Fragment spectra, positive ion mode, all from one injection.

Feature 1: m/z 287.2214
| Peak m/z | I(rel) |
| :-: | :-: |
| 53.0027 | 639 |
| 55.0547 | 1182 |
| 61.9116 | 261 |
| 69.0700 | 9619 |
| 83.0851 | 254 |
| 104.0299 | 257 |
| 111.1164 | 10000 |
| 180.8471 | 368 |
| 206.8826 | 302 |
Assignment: Fragments with one fitting formula: 69.0700 C5H9+, 55.0547 C4H7+. No formula scored well. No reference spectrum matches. Retention time: 15.7 min.

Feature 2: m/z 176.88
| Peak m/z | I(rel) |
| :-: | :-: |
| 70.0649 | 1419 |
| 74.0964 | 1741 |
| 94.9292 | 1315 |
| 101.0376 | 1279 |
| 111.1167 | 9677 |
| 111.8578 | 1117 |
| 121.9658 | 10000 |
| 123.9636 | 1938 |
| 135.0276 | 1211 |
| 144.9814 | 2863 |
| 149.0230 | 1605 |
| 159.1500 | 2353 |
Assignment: No formula scored well. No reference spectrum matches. Retention time: 15.7 min.

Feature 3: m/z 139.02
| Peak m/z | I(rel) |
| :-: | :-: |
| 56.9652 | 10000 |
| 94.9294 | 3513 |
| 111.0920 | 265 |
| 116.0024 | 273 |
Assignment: Likely inorganic or metal-containing ion. This scan alone may not settle the call. Retention time: 15.7 min.

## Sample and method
Species: Homo sapiens
MS platform: Q Exactive
Study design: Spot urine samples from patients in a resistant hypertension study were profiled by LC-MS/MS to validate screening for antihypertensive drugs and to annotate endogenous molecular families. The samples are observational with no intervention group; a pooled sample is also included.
This injection: method: pHILIC, Q Exactive, positive mode MS/MS; material: urine; extract: chloroform/methanol/water (1:3:1); clinical group: resistant hypertension patients; smoking: ExSmoker
Study: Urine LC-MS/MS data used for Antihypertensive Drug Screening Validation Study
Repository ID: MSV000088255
